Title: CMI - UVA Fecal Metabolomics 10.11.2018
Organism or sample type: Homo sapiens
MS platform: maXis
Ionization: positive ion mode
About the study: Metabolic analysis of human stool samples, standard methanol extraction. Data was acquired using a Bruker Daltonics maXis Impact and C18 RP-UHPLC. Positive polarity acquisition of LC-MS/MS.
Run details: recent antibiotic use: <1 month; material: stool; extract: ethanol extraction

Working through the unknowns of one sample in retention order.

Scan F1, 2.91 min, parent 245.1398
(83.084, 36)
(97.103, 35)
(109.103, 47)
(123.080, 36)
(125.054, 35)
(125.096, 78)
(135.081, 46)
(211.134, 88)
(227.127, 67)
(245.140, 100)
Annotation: Best ion formula, uncertain: C12H21O5+. Some main peaks are unassigned, so the spectrum may be mixed.

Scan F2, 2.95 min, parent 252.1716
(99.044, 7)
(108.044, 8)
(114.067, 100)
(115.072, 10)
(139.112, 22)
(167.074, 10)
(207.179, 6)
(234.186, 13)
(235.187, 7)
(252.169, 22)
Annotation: Candidate ion formulas, none certain: C13H22N3O2+ (score 0.09, explains 45%).

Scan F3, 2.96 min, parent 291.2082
(117.060, 7)
(132.081, 16) "C9H10N+"
(133.088, 5)
(152.108, 14) "C9H14NO+"
(160.077, 13) "C10H10NO+"
(170.119, 100) "C9H16NO2+"
(171.124, 12)
(178.088, 68) "C10H12NO2+"
(179.091, 5)
(210.151, 8) "C12H20NO2+ loss of C5H7N"
Annotation: Best ion formula, uncertain: C17H27N2O2+. Confidence 0.81.

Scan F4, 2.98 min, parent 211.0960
(97.063, 7)
(105.033, 73) "C7H5O+"
(105.072, 7)
(109.024, 9)
(113.961, 9)
(149.061, 100) "C9H9O2+ loss of C2H6O2"
(150.064, 8)
(193.124, 13)
(199.083, 7)
(211.096, 42) "C11H15O4+ (precursor)"
Annotation: Best ion formula, uncertain: C11H15O4+. Confidence 0.59.
Possible structures for C11H14O4 [M+H]+ (probability): 2-(2-Hydroxyethoxy)ethyl benzoate, O=C(OCCOCCO)c1ccccc1, p=31%; 2-(methoxymethoxy)ethyl benzoate, COCOCCOC(=O)c1ccccc1, p=5%; something else, p=64%

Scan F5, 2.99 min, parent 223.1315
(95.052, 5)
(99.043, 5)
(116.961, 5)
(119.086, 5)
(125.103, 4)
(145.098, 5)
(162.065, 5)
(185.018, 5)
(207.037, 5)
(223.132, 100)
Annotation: Best ion formula, uncertain: C13H19O3+. May be an in-source fragment.

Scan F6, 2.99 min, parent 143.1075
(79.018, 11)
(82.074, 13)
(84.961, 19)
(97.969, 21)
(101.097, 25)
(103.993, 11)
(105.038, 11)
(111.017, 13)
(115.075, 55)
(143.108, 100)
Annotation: C8H15O2+; most likely C8H14O2 as [M+H]+. No structure assigned.

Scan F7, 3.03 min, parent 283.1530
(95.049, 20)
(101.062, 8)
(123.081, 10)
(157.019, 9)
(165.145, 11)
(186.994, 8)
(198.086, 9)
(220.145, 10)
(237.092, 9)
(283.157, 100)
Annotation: Best ion formula, uncertain: C15H23O5+. A better scan would help confirm this.

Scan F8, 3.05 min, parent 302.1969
(86.024, 31) "C3H4NO2+"
(105.033, 13) "C7H5O+"
(132.030, 78) "C4H6NO4+"
(142.086, 34) "C7H12NO2+"
(173.050, 14)
(188.093, 100) "C8H14NO4+"
(256.192, 38) "C14H26NO3+ loss of CH2O2"
(257.193, 24)
(300.151, 15)
(302.198, 30) "C15H28NO5+ (precursor)"
Annotation: Best ion formula, uncertain: C15H28NO5+. Confidence 0.87.

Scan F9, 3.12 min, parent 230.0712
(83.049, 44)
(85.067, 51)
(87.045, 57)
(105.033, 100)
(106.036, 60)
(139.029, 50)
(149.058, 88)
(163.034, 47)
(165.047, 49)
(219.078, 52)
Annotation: Fragments with one fitting formula: 87.045 C4H7O2+.

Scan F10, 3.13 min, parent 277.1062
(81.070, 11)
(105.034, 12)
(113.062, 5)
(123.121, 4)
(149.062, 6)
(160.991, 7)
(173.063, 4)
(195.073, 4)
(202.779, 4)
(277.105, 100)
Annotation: Fragments with one fitting formula: 81.070 C6H9+.

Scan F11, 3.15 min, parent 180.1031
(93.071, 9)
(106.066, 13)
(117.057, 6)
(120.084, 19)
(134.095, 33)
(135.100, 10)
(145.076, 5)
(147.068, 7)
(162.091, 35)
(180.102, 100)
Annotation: C10H14NO2+; most likely C10H13NO2 as [M+H]+. No structure assigned.

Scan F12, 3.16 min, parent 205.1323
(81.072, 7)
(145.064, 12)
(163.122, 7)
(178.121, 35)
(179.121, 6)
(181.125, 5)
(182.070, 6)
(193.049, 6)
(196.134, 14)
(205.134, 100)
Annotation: Neutral losses: HCN to 178.121, C2H2O to 163.122.

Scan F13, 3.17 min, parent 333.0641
(105.035, 13) "C7H5O+"
(130.066, 3)
(135.042, 2)
(149.061, 100) "C9H9O2+"
(150.063, 9)
(167.069, 2)
(171.103, 4)
(208.125, 2)
(278.991, 2)
(333.065, 17) "C12H14N4NaO4S+ (precursor)"
Annotation: Tentatively Sulfadimethoxine, COc1cc(NS(=O)(=O)c2ccc(N)cc2)nc(OC)n1 (C12H14N4O4S, [M+Na]+). Likely class: Benzene and substituted derivatives. Another ion of the same compound would help confirm this. Confidence 0.52.

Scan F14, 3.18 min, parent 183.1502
(83.080, 6)
(113.963, 12)
(128.069, 7)
(137.096, 6) "C9H13O+ loss of CH6N2"
(137.134, 6)
(154.081, 12)
(156.139, 100) "C9H18NO+ loss of HCN"
(157.143, 10)
(165.060, 6)
(183.150, 54) "C10H19N2O+ (precursor)"
Annotation: C10H19N2O+; most likely C10H18N2O as [M+H]+. No structure assigned. A better scan would help confirm this. Confidence 0.89.

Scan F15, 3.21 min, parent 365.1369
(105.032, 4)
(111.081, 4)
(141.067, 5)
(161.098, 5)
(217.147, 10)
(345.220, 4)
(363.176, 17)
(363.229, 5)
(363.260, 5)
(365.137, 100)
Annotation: Best ion formula, uncertain: C20H22NaO5+. A better scan would help confirm this.

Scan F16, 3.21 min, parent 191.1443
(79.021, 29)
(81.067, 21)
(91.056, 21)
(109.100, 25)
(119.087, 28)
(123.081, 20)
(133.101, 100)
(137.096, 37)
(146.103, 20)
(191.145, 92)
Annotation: Best ion formula, uncertain: C13H19O+. Some main peaks are unassigned, so the spectrum may be mixed.

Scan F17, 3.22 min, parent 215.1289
(77.039, 16) "C6H5+"
(79.054, 25) "C6H7+"
(95.086, 31) "C7H11+"
(123.080, 68) "C8H11O+ loss of C3H8O3"
(149.941, 17)
(151.077, 100) "C9H11O2+ loss of C2H8O2"
(152.082, 19)
(169.088, 17) "C9H13O3+ loss of C2H6O"
(193.012, 14)
(197.118, 16) "C11H17O3+ loss of H2O"
Annotation: C11H19O4+; most likely C11H18O4 as [M+H]+. No structure assigned. Confidence 0.71.

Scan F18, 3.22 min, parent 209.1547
(95.085, 16) "C7H11+"
(105.034, 83) "C7H5O+"
(107.084, 12)
(109.102, 13) "C8H13+"
(133.100, 31)
(135.117, 25) "C10H15+ loss of C3H6O2"
(137.098, 28) "C9H13O+ loss of C4H8O"
(149.060, 100)
(151.113, 17) "C10H15O+ loss of C3H6O"
(191.141, 12)
Annotation: C13H21O2+; most likely C13H20O2 as [M+H]+. No structure assigned. A better scan would help confirm this. Confidence 0.83.

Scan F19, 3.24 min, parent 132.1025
(86.096, 100) "C5H12N+ loss of CH2O2"
(87.989, 4)
(88.016, 4)
(93.023, 6)
(100.038, 4)
(108.993, 6)
(109.026, 5)
(113.965, 12)
(118.913, 5)
(132.101, 28) "C6H14NO2+ (precursor)"
Annotation: C6H14NO2+; most likely C6H13NO2 as [M+H]+. No structure assigned. Likely class: Carboxylic acids and derivatives. A better scan would help confirm this. Confidence 0.89.
Possible structures for C6H13NO2 [M+H]+ (probability): Leucine, CC(C)CC(N)C(=O)O, p=19%; Isoleucine, CCC(C)C(N)C(=O)O, p=4%; something else, p=77%

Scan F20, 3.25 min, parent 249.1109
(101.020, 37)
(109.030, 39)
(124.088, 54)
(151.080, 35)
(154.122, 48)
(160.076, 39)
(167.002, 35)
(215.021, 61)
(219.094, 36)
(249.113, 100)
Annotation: Best ion formula, uncertain: C12H18NaO4+. A better scan would help confirm this. Some main peaks are unassigned, so the spectrum may be mixed.

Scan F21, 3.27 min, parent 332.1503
(105.035, 26) "C7H5O+"
(136.112, 4) "C9H14N+"
(137.008, 4)
(149.061, 100) "C9H9O2+"
(150.063, 11)
(158.157, 13)
(230.106, 3)
(277.138, 4)
(307.214, 3)
(330.175, 3)
Annotation: Ion formula C18H22NO5+; adduct and structure open. A better scan would help confirm this. Confidence 0.95.

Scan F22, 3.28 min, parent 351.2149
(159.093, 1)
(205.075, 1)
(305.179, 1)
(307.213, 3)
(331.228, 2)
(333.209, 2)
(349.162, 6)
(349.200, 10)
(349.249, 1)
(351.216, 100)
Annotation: Best ion formula, uncertain: C18H32NaO5+. A better scan would help confirm this.

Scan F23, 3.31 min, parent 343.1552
(99.081, 9) "C6H11O+"
(105.033, 100) "C7H5O+"
(149.100, 9)
(155.107, 17) "C9H15O2+"
(163.075, 96) "C10H11O2+"
(164.085, 9)
(273.102, 8)
(275.195, 8)
(284.155, 9)
(341.247, 11)
Annotation: Likely Di(propylene glycol) dibenzoate, CC(COCC(C)OC(=O)c1ccccc1)OC(=O)c1ccccc1 or a close isomer (C20H22O5, [M+H]+). Likely class: Benzene and substituted derivatives. Confidence 0.75.
Possible structures for C20H22O5 [M+H]+ (probability): Di(propylene glycol) dibenzoate, CC(COCC(C)OC(=O)c1ccccc1)OC(=O)c1ccccc1, p=43%; 2-(2-benzoyloxypropoxy)propyl benzoate, CC(COC(=O)c1ccccc1)OCC(C)OC(=O)c1ccccc1, p=10%; 3-(3-benzoyloxypropoxy)propyl benzoate, O=C(OCCCOCCCOC(=O)c1ccccc1)c1ccccc1, p=10%; 3-(2-benzoyloxypropoxy)propyl benzoate, CC(COCCCOC(=O)c1ccccc1)OC(=O)c1ccccc1, p=3%; something else, p=34%

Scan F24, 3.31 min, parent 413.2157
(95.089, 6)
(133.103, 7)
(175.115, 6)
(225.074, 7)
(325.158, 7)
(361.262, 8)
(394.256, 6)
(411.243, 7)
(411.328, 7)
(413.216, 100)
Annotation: Ion formula C19H34NaO8+; adduct and structure open. Another ion of the same compound would help confirm this.

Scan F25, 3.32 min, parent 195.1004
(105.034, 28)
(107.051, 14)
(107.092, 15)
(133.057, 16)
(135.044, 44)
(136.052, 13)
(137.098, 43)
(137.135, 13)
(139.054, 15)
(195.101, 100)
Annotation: Best ion formula, uncertain: C9H16NaO3+. A better scan would help confirm this. Some main peaks are unassigned, so the spectrum may be mixed.

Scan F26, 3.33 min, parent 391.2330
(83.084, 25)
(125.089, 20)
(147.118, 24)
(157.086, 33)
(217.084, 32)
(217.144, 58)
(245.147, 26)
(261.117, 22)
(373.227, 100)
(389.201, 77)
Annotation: Best ion formula, uncertain: C19H35O8+. A better scan would help confirm this.

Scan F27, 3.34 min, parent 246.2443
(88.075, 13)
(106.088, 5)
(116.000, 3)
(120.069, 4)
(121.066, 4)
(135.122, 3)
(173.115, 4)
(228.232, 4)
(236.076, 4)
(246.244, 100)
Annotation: Best ion formula, uncertain: C14H32NO2+.

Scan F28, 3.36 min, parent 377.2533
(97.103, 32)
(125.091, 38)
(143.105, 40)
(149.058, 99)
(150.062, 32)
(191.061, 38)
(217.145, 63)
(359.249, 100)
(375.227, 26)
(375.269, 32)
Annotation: Best ion formula, uncertain: C19H37O7+. A better scan would help confirm this. Some main peaks are unassigned, so the spectrum may be mixed.

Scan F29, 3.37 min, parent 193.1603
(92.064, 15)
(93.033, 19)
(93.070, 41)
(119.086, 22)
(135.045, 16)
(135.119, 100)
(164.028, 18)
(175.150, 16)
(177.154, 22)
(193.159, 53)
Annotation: Best ion formula, uncertain: C13H21O+. Some main peaks are unassigned, so the spectrum may be mixed.

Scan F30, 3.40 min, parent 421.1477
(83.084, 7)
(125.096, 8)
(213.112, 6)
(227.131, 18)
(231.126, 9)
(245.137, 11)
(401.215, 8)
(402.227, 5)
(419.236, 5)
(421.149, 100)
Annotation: Ion formula C19H26NaO9+; adduct and structure open. Another ion of the same compound would help confirm this.
